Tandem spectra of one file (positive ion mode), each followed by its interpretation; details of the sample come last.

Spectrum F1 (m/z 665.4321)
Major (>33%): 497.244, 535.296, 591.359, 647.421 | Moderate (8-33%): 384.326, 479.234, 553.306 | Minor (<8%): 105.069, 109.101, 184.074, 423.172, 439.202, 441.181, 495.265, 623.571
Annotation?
Neutral losses: H2O to 647.421. Retention 15.3 min.

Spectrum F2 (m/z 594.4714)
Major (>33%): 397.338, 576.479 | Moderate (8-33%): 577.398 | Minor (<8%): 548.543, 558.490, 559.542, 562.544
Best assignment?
Tentative composition C35H64NO6+. This scan alone may not settle the call. Retention 15.7 min.

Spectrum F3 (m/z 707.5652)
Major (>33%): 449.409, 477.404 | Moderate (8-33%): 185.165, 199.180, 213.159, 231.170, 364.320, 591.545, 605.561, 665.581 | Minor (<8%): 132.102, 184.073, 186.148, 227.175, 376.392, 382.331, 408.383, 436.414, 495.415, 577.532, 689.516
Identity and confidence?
By mass alone: 132.102 C6H14NO2+. Formula candidates: C40H75N4O6+ (score 0.10, explains 94%). Retention 16.0 min.

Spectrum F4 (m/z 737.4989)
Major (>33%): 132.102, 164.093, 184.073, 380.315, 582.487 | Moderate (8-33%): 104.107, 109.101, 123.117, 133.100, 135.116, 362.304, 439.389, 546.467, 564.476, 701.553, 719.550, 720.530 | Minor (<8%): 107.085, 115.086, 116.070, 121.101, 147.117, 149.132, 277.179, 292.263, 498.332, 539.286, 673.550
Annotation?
By mass alone: 164.093 C7H10N5+, 149.132 C11H17+, 147.117 C11H15+, 135.116 C10H15+, 132.102 C6H14NO2+, 123.117 C9H15+, 121.101 C9H13+, 116.070 C5H10NO2+, 115.086 C5H11N2O+, 109.101 C8H13+, 107.085 C8H11+, 104.107 C5H14NO+. Retention 16.6 min.

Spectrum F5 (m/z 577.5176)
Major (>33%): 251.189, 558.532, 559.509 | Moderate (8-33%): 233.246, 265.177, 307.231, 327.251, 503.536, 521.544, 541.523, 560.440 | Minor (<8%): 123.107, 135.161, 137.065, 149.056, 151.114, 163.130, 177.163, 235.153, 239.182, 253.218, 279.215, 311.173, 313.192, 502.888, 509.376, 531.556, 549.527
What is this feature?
Tentative composition C37H69O4+. Retention 17.2 min.

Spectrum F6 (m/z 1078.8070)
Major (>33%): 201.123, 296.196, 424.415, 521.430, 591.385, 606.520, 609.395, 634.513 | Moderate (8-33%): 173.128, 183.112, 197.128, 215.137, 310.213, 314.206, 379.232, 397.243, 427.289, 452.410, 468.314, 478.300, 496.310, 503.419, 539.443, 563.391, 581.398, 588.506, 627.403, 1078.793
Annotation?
By mass alone: 173.128 C8H17N2O2+. Retention 18.4 min.

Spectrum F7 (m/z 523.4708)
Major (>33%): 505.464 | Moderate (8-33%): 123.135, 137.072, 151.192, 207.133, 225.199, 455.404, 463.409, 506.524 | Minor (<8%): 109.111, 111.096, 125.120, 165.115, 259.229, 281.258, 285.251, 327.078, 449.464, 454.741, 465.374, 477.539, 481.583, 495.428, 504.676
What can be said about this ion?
Ion formula C33H63O4+; adduct and structure open. This scan alone may not settle the call. Retention 18.5 min.

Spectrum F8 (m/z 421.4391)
Major (>33%): 95.085 [C7H11+], 97.101 [C7H13+], 109.101 [C8H13+], 111.116 [C8H15+], 123.116 [C9H15+] | Moderate (8-33%): 113.095 [C7H13O+], 125.132 [C9H17+], 127.111 [C8H15O+], 137.132 [C10H17+], 151.148 [C11H19+], 155.143 [C10H19O+], 165.163 [C12H21+], 403.428 [C29H55+ (H2O lost)] | Minor (<8%): 99.080 [C6H11O+], 141.127 [C9H17O+], 169.158 [C11H21O+], 179.179 [C13H23+], 183.174 [C12H23O+], 193.195 [C14H25+], 207.210, 221.226, 249.256, 263.273, 277.288, 305.319, 389.339
Annotation?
C29H57O+; most likely C29H56O as [M+H]+. No structure assigned. Retention 18.7 min.
Ranked candidates for C29H56O [M+H]+: nonacos-10-en-2-one, CCCCCCCCCCCCCCCCCCC=CCCCCCCCC(C)=O 0.18; none of these 0.82

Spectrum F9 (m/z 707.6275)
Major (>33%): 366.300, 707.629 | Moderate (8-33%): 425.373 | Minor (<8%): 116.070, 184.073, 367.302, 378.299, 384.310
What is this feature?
Formula candidates: C43H83N2O5+ (score 0.80, explains 82%). Under C43H83N2O5+: peaks explained: 425.373 C25H49N2O3+, 384.310 C22H42NO4+, 366.300 C22H40NO3+, 116.070 C5H10NO2+. Retention 19.9 min.

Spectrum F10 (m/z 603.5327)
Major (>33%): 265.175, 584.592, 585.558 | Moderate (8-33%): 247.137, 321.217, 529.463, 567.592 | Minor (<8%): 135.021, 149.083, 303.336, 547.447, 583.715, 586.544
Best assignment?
Ion formula C39H71O4+; adduct and structure open. This scan alone may not settle the call. Some main peaks are unassigned, so the spectrum may be mixed. Retention 21.4 min.

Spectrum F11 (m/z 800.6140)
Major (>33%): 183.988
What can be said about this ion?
Tentative composition C45H87NO8P+. This scan alone may not settle the call. Retention 21.7 min.

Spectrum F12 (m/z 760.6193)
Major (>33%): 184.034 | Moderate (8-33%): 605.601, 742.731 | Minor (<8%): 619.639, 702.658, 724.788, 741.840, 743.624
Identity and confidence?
Tentative composition C43H87NO7P+. This scan alone may not settle the call. Some main peaks are unassigned, so the spectrum may be mixed. Retention 22.5 min.

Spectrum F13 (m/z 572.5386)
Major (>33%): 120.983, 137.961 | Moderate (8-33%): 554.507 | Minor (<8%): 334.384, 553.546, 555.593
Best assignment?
Likely inorganic or metal-containing ion. Retention 23.8 min.

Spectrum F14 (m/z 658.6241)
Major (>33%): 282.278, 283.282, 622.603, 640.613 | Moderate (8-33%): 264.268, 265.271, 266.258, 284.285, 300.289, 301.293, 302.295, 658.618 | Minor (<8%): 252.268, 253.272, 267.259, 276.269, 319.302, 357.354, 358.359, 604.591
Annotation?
Tentative composition C40H82NO5+. The selected precursor is its M+2 isotope peak. Retention 24.0 min.

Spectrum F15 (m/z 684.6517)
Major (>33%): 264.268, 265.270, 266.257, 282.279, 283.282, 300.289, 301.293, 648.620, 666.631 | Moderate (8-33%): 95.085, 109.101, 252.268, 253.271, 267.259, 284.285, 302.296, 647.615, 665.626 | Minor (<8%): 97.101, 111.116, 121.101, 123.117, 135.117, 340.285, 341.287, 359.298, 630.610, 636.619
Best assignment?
Tentative composition C42H86NO5+. Retention 24.1 min.

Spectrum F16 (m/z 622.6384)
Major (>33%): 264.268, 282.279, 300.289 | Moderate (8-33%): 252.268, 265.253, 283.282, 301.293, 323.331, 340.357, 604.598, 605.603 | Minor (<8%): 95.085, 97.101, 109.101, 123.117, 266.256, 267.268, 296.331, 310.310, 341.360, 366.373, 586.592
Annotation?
By mass alone: 109.101 C8H13+, 95.085 C7H11+. Retention 24.2 min.

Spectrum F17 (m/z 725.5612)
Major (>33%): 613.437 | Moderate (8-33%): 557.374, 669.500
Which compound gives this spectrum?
Neutral losses: C4H8 to 669.500. Formula candidates: C36H77N4O10+ (score 0.08, explains 95%). Retention 24.3 min.

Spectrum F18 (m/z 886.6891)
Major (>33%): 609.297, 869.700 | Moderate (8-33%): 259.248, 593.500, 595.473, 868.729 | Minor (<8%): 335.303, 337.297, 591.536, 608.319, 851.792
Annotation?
Ion formula C57H92NO6+; adduct and structure open. This scan alone may not settle the call. Some main peaks are unassigned, so the spectrum may be mixed. Retention 24.6 min.

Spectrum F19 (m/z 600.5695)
Major (>33%): 121.064 [C8H9O+], 138.091 [C8H12NO+], 600.568 [precursor]
Which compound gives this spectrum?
Tentatively N-[2-(4-hydroxyphenyl)ethyl]dotriacontanamide, CCCCCCCCCCCCCCCCCCCCCCCCCCCCCCCC(=O)NCCc1ccc(O)cc1 or a related isomer (C40H73NO2, [M+H]+). Likely class: Phenols. Retention 24.8 min.
Ranked candidates for C40H73NO2 [M+H]+: N-[2-(4-hydroxyphenyl)ethyl]dotriacontanamide, CCCCCCCCCCCCCCCCCCCCCCCCCCCCCCCC(=O)NCCc1ccc(O)cc1 0.60; none of these 0.40

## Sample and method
Source given for the study: soil microbial community
Acquired on: LTQ Orbitrap Velos Pro
Preparation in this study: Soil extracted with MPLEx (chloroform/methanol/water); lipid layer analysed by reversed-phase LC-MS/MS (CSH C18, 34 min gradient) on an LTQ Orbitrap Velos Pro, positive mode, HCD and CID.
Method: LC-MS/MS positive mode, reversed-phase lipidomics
Material: arid grassland soil
Time: 180 min after wet-up
Treatment: rewetting with water to 19% gravimetric water
Title: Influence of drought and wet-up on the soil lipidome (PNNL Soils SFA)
